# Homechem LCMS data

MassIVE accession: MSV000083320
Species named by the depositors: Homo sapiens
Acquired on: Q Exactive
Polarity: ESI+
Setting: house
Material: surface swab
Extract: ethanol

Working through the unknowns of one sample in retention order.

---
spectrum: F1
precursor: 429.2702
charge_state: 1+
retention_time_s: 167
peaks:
  81.070: 6  # C6H9+
  83.049: 100  # C5H7O+
  85.065: 4  # C5H9O+
  87.044: 17  # C4H7O2+
  89.060: 28  # C4H9O2+
  97.065: 5  # C6H9O+
  101.060: 9  # C5H9O2+
  109.065: 5  # C7H9O+
  113.060: 23  # C6H9O2+
  115.075: 5  # C6H11O2+
  127.075: 24  # C7H11O2+
  129.091: 5  # C7H13O2+
  133.086: 12  # C6H13O3+
  141.091: 14  # C8H13O2+
  157.086: 5  # C8H13O3+
  159.102: 4  # C8H15O3+
  429.269: 6  # C19H41O10+ (precursor)
Result: C19H41O10+; most likely C19H40O10 as [M+H]+. No structure assigned.

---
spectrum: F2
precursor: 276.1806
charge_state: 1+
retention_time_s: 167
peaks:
  79.055: 7  # C6H7+ loss of C7H19NO5
  81.070: 7  # C6H9+ loss of C7H17NO5
  88.040: 9  # C3H6NO2+ loss of C10H20O3
  93.070: 7  # C7H9+ loss of C6H17NO5
  95.049: 9  # C6H7O+ loss of C7H19NO4
  95.085: 15  # C7H11+ loss of C6H15NO5
  99.044: 100  # C5H7O2+ loss of C8H19NO3
  100.048: 50
  104.071: 28  # C4H10NO2+ loss of C9H16O3
  109.065: 10  # C7H9O+ loss of C6H17NO4
  109.101: 30  # C8H13+ loss of C5H13NO5
  110.105: 25
  119.085: 11  # C9H11+ loss of C4H15NO5
  120.081: 9  # C8H10N+ loss of C5H16O5
  120.089: 9
  126.128: 51  # C8H16N+ loss of C5H10O5
  128.071: 7  # C6H10NO2+ loss of C7H16O3
  132.065: 11  # C5H10NO3+ loss of C8H16O2
  138.128: 19  # C9H16N+ loss of C4H10O5
  141.091: 14  # C8H13O2+ loss of C5H13NO3
  142.095: 19
  148.112: 8  # C10H14N+ loss of C3H12O5
  160.060: 8  # C6H10NO4+ loss of C7H16O
  172.121: 7
  172.133: 28  # C9H18NO2+ loss of C4H8O3
  173.118: 9  # C9H17O3+ loss of C4H9NO2
  174.121: 10
  176.108: 21  # C11H14NO+ loss of C2H12O4
  184.133: 23  # C10H18NO2+ loss of C3H8O3
  189.128: 19
  190.131: 44
  194.118: 71  # C11H16NO2+ loss of C2H10O3
  215.128: 20  # C11H19O4+ loss of C2H7NO
  230.175: 7  # C12H24NO3+ loss of CH2O2
  258.149: 9
  258.186: 25
Result: Tentative composition C13H26NO5+.

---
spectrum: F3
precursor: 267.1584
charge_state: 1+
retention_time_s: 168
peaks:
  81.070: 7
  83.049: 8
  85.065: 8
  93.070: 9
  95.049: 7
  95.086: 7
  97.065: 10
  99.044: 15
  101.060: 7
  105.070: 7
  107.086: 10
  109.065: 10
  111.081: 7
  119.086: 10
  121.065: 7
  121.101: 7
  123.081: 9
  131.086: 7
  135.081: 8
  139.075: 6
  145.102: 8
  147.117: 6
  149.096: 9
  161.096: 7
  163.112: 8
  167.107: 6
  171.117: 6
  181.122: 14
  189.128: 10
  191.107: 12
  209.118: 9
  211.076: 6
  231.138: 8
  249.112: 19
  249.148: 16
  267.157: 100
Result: Precursor loses H2O to 249.148, 2 H2O to 231.138, C6H10O4 to 121.101. Small ions: 163.112 C11H15O+, 149.096 C10H13O+, 147.117 C11H15+, 145.102 C11H13+, 135.081 C9H11O+, 131.086 C10H11+, 123.081 C8H11O+, 121.101 C9H13+, 121.065 C8H9O+, 119.086 C9H11+, 111.081 C7H11O+, 109.065 C7H9O+, 107.086 C8H11+, 105.070 C8H9+, 101.060 C5H9O2+, 99.044 C5H7O2+, 97.065 C6H9O+, 95.086 C7H11+, 95.049 C6H7O+, 93.070 C7H9+, 85.065 C5H9O+, 83.049 C5H7O+, 81.070 C6H9+. No confident formula. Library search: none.

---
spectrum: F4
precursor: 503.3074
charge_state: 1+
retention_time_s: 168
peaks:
  83.049: 100  # C5H7O+
  87.044: 30  # C4H7O2+
  89.060: 48  # C4H9O2+
  97.065: 10  # C6H9O+
  101.060: 5  # C5H9O2+
  109.065: 8  # C7H9O+
  113.060: 22  # C6H9O2+
  115.075: 4  # C6H11O2+
  127.075: 24  # C7H11O2+
  131.070: 4  # C6H11O3+
  133.086: 23  # C6H13O3+
  141.091: 5  # C8H13O2+
  157.086: 9  # C8H13O3+
  171.102: 6  # C9H15O3+
  503.308: 6  # C22H47O12+ (precursor)
Result: [M+H]+ of C22H46O12; probably undecaethylene glycol, OCCOCCOCCOCCOCCOCCOCCOCCOCCOCCOCCO or a near isomer. Class: Organooxygen compounds.
Candidates for C22H46O12 [M+H]+, with the chance of each: undecaethylene glycol, OCCOCCOCCOCCOCCOCCOCCOCCOCCOCCOCCO, p=46% | none of these, p=54%

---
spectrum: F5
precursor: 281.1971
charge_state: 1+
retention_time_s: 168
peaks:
  79.055: 7  # C6H7+
  81.070: 47  # C6H9+
  83.086: 9  # C6H11+ loss of C7H18O6
  85.065: 21  # C5H9O+ loss of C8H20O5
  87.044: 20  # C4H7O2+ loss of C9H22O4
  89.060: 23  # C4H9O2+ loss of C9H20O4
  95.049: 6  # C6H7O+ loss of C7H22O5
  97.065: 7  # C6H9O+ loss of C7H20O5
  99.044: 20  # C5H7O2+ loss of C8H22O4
  99.081: 100  # C6H11O+ loss of C7H18O5
  107.070: 8  # C4H11O3+ loss of C9H18O3
  107.086: 8  # C8H11+ loss of C5H18O6
  109.065: 14  # C7H9O+ loss of C6H20O5
  109.101: 7  # C8H13+ loss of C5H16O6
  123.081: 8  # C8H11O+ loss of C5H18O5
  125.060: 8  # C7H9O2+ loss of C6H20O4
  127.112: 7  # C8H15O+ loss of C5H14O5
  129.091: 14  # C7H13O2+ loss of C6H16O4
  133.102: 8  # C10H13+ loss of C3H16O6
  135.081: 17  # C9H11O+ loss of C4H18O5
  137.060: 7  # C8H9O2+ loss of C5H20O4
  141.091: 8  # C8H13O2+ loss of C5H16O4
  143.107: 24  # C8H15O2+ loss of C5H14O4
  149.096: 7  # C10H13O+ loss of C3H16O5
  157.123: 12
  161.096: 7
  165.091: 7  # C10H13O2+ loss of C3H16O4
  167.071: 46
  175.112: 7
  177.090: 7
  179.107: 7  # C11H15O2+ loss of C2H14O4
  195.101: 13
  203.107: 8
  221.118: 8
  263.127: 18
  281.194: 13  # C13H29O6+ (precursor)
Result: C13H29O6+; most likely C13H28O6 as [M+H]+. No structure assigned. This scan alone may not settle the call.

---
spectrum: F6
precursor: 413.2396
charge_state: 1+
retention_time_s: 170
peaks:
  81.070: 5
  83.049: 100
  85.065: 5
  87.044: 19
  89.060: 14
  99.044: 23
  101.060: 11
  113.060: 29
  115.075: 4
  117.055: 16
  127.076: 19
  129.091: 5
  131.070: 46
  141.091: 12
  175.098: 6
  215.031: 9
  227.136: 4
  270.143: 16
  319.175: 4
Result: Small ions: 141.091 C8H13O2+, 131.070 C6H11O3+, 127.076 C7H11O2+, 117.055 C5H9O3+, 113.060 C6H9O2+, 101.060 C5H9O2+, 99.044 C5H7O2+, 89.060 C4H9O2+, 87.044 C4H7O2+, 85.065 C5H9O+, 83.049 C5H7O+, 81.070 C6H9+. Ranked ion formulas (unconfirmed): C18H37O10+ (score 0.49, explains 85%); C19H33N4O6+ (score 0.10, explains 88%). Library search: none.

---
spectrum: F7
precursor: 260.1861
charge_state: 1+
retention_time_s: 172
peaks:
  85.065: 5  # C5H9O+ loss of C8H17NO3
  89.024: 8  # C3H5O3+ loss of C10H21NO
  95.049: 8  # C6H7O+ loss of C7H19NO3
  95.086: 6  # C7H11+ loss of C6H15NO4
  97.101: 11  # C7H13+ loss of C6H13NO4
  99.044: 7  # C5H7O2+ loss of C8H19NO2
  107.086: 15  # C8H11+ loss of C5H15NO4
  119.085: 6  # C9H11+ loss of C4H15NO4
  121.102: 4  # C9H13+ loss of C4H13NO4
  125.096: 51
  128.071: 5
  137.096: 7  # C9H13O+ loss of C4H13NO3
  143.107: 100  # C8H15O2+ loss of C5H11NO2
  165.091: 5  # C10H13O2+ loss of C3H13NO2
  183.102: 10  # C10H15O3+ loss of C3H11NO
  189.127: 7
  201.112: 13  # C10H17O4+ loss of C3H9N
  207.139: 12  # C13H19O2+ loss of 2 H2O + NH3
Result: C13H26NO4+; most likely C13H22O4 as [M+NH4]+. No structure assigned.

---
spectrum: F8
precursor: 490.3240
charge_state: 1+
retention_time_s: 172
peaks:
  81.070: 11  # C6H9+
  83.049: 100  # C5H7O+
  85.065: 5  # C5H9O+
  87.044: 22  # C4H7O2+
  89.060: 54  # C4H9O2+
  97.065: 6  # C6H9O+
  99.044: 5  # C5H7O2+
  101.060: 10  # C5H9O2+
  109.065: 5  # C7H9O+
  113.060: 36  # C6H9O2+
  115.076: 9  # C6H11O2+
  127.076: 42  # C7H11O2+
  129.091: 6  # C7H13O2+
  131.071: 4  # C6H11O3+
  133.086: 30  # C6H13O3+
  141.091: 17  # C8H13O2+
  157.086: 8  # C8H13O3+
  171.102: 4  # C9H15O3+
  177.112: 7  # C8H17O4+
  195.123: 4  # C8H19O5+
  473.296: 23  # C21H45O11+ loss of NH3
Result: Tentative composition C21H48NO11+.

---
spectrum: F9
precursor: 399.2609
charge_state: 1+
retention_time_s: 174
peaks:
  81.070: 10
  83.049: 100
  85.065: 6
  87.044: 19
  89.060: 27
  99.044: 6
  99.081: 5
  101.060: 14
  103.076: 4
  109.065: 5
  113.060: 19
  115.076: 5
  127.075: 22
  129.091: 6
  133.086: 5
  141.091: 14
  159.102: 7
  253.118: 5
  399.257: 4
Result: Ranked ion formulas (unconfirmed): C19H35N4O5+ (score 0.51, explains 100%); C18H39O9+ (score 0.08, explains 97%). If right, neutral C19H34N4O5, [M+H]+. If C19H35N4O5+: fragments: 253.118 C12H17N2O4+, 159.102 C8H15O3+, 141.091 C8H13O2+, 129.091 C7H13O2+, 127.075 C7H11O2+, 115.076 C6H11O2+, 113.060 C6H9O2+, 109.065 C7H9O+, 103.076 C5H11O2+, 101.060 C5H9O2+, 99.081 C6H11O+, 99.044 C5H7O2+, 87.044 C4H7O2+, 85.065 C5H9O+, 83.049 C5H7O+, 81.070 C6H9+. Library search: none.

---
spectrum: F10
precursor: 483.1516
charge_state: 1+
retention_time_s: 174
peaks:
  81.070: 8  # C6H9+
  83.049: 80  # C5H7O+
  85.029: 5  # C4H5O2+
  85.065: 7  # C5H9O+
  86.060: 9
  87.044: 18  # C4H7O2+
  89.060: 16  # C4H9O2+
  97.065: 9  # C6H9O+
  99.044: 35  # C5H7O2+
  99.081: 5  # C6H11O+
  101.060: 8  # C5H9O2+
  109.065: 7  # C7H9O+
  113.060: 17  # C6H9O2+
  115.076: 9  # C6H11O2+
  117.055: 8  # C5H9O3+
  125.060: 10  # C7H9O2+
  127.076: 24  # C7H11O2+
  141.091: 10  # C8H13O2+
  146.081: 57
  147.085: 18
  153.127: 10  # C10H17O+
  154.131: 9
  157.050: 24  # C7H9O4+
  167.070: 5  # C9H11O3+
  169.085: 6  # C9H13O3+
  171.065: 54  # C8H11O4+
  181.050: 100  # C9H9O4+
  203.072: 5
  215.092: 6  # C10H15O5+
  231.065: 8  # C13H11O4+
  271.937: 6
  325.090: 9
  423.279: 9
  456.442: 6
  465.243: 9
  483.153: 7  # C22H27O12+ (precursor)
Result: C22H27O12+; most likely C22H26O12 as [M+H]+. No structure assigned. Class: Tannins.
Candidates for C22H26O12 [M+H]+, with the chance of each: COc1cc(OC2OC(COC(=O)c3cc(OC)c(O)c(OC)c3)C(O)C(O)C2O)ccc1O, p=7% | 4-Hydroxy-2-methoxyphenol 1-O-(6-O-syringoyl)glucoside, COc1cc(O)ccc1OC1OC(COC(=O)c2cc(OC)c(O)c(OC)c2)C(O)C(O)C1O, p=7% | none of these, p=86%

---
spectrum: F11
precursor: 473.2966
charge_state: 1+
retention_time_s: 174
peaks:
  81.070: 7  # C6H9+
  83.049: 100  # C5H7O+
  87.044: 25  # C4H7O2+
  89.060: 47  # C4H9O2+
  95.049: 4  # C6H7O+
  97.065: 8  # C6H9O+
  101.060: 11  # C5H9O2+
  103.076: 5  # C5H11O2+
  109.065: 8  # C7H9O+
  113.060: 22  # C6H9O2+
  115.076: 6  # C6H11O2+
  127.075: 22  # C7H11O2+
  133.086: 20  # C6H13O3+
  141.091: 9  # C8H13O2+
  157.086: 8  # C8H13O3+
  171.102: 6  # C9H15O3+
  311.147: 4
  473.295: 6  # C21H45O11+ (precursor)
Result: C21H45O11+; most likely C21H44O11 as [M+H]+. No structure assigned. This scan alone may not settle the call.
Candidates for C21H44O11 [M+H]+, with the chance of each: COCCOCCOCCOCCOCCOCCOCCOCCOCCOCCO, p=43% | none of these, p=57%

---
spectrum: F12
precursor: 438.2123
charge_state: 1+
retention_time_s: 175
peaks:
  81.070: 8  # C6H9+
  85.065: 4  # C5H9O+
  87.045: 9  # C4H7O2+
  99.044: 6  # C5H7O2+
  99.080: 22  # C6H11O+
  101.060: 12  # C5H9O2+
  102.055: 16
  116.071: 5
  131.070: 8  # C6H11O3+
  159.081: 6  # C11H11O+
  162.077: 6  # C6H12NO4+
  187.075: 7  # C12H11O2+
  189.092: 5  # C12H13O2+
  249.113: 100  # C14H17O4+ loss of C8H15NO4
Result: Tentatively Lyoniresinol, COc1cc(C2c3c(cc(OC)c(O)c3OC)CC(CO)C2CO)cc(OC)c1O (C22H28O8, [M+NH4]+).
Candidates for C22H28O8 [M+NH4]+, with the chance of each: Lyoniresinol, COc1cc(C2c3c(cc(OC)c(O)c3OC)CC(CO)C2CO)cc(OC)c1O, p=65% | COc1cc(C2c3c(cc(OC)c(OC)c3O)CC(CO)C2CO)cc(OC)c1O, p=3% | COc1cc(C2c3c(cc(OC)c(O)c3OC)CC(CO)C2CO)cc(CO)c1O, p=3% | none of these, p=29%

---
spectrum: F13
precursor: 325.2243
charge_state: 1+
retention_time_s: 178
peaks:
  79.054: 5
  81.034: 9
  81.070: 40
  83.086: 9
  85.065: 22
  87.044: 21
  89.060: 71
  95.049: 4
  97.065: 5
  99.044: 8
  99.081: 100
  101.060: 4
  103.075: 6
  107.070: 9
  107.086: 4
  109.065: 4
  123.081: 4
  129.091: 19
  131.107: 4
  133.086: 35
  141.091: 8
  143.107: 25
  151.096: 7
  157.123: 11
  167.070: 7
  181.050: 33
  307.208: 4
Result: Small ions: 133.086 C6H13O3+, 107.070 C4H11O3+, 103.075 C5H11O2+, 99.081 C6H11O+, 99.044 C5H7O2+, 97.065 C6H9O+, 89.060 C4H9O2+, 87.044 C4H7O2+, 85.065 C5H9O+, 83.086 C6H11+, 81.070 C6H9+, 81.034 C5H5O+. No confident formula. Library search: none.

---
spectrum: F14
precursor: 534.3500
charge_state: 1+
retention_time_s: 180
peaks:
  83.049: 37  # C5H7O+
  87.044: 23  # C4H7O2+
  89.060: 100  # C4H9O2+
  99.044: 4  # C5H7O2+
  101.060: 6  # C5H9O2+
  103.075: 69  # C5H11O2+ from *CCOCCOC
  113.060: 15  # C6H9O2+
  117.091: 4  # C6H13O2+
  127.039: 11  # C6H7O3+
  127.075: 13  # C7H11O2+
  131.071: 4  # C6H11O3+
  133.086: 51  # C6H13O3+
  147.102: 19  # C7H15O3+ from *CCOCCOCCOC
  171.066: 7  # C8H11O4+
  177.112: 12  # C8H17O4+
  517.322: 16  # C23H49O12+ loss of NH3
Result: [M+NH4]+ of C23H48O12, probably COCCOCCOCCOCCOCCOCCOCCOCCOCCOCCOCCO. Class: Organooxygen compounds.
Candidates for C23H48O12 [M+NH4]+, with the chance of each: COCCOCCOCCOCCOCCOCCOCCOCCOCCOCCOCCO, p=74% | none of these, p=26%

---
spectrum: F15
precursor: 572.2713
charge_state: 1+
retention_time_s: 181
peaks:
  131.049: 5  # C9H7O+
  161.060: 7  # C10H9O2+
  163.076: 19  # C10H11O2+
  167.070: 100  # C9H11O3+
  181.086: 9  # C10H13O3+
  193.086: 25  # C11H13O3+
  233.118: 5  # C14H17O3+
  355.154: 11
  387.181: 7
  405.191: 17  # C22H29O7+ loss of C5H13NO5
Result: Tentatively Ssioriside, COc1cc(CC(CO)C(COC2OCC(O)C(O)C2O)Cc2cc(OC)c(O)c(OC)c2)cc(OC)c1O or a related isomer (C27H38O12, [M+NH4]+).
Candidates for C27H38O12 [M+NH4]+, with the chance of each: Ssioriside, COc1cc(CC(CO)C(COC2OCC(O)C(O)C2O)Cc2cc(OC)c(O)c(OC)c2)cc(OC)c1O, p=69% | none of these, p=31%

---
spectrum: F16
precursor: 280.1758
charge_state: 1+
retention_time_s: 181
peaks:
  81.070: 14  # C6H9+ loss of C6H17NO6
  93.070: 12  # C7H9+ loss of C5H17NO6
  94.065: 12
  95.086: 15  # C7H11+ loss of C5H15NO6
  97.101: 14  # C7H13+ loss of C5H13NO6
  107.086: 21  # C8H11+ loss of C4H15NO6
  108.081: 43
  111.081: 16  # C7H11O+ loss of C5H15NO5
  113.060: 94  # C6H9O2+ loss of C6H17NO4
  124.076: 26
  125.096: 37
  136.076: 17
  137.096: 16  # C9H13O+ loss of C3H13NO5
  148.945: 12
  161.084: 40  # C10H11NO+•
  179.094: 22  # C10H13NO2+•
  180.102: 100  # C10H14NO2+ loss of C2H12O4
  189.112: 43  # C9H17O4+ loss of C3H9NO2
  197.186: 14
  220.169: 12
  227.128: 51  # C12H19O4+ loss of 2 H2O + NH3
  234.151: 16
  245.139: 34  # C12H21O5+ loss of H2O + NH3
  262.144: 17
  262.181: 24
Result: Tentative composition C12H26NO6+.
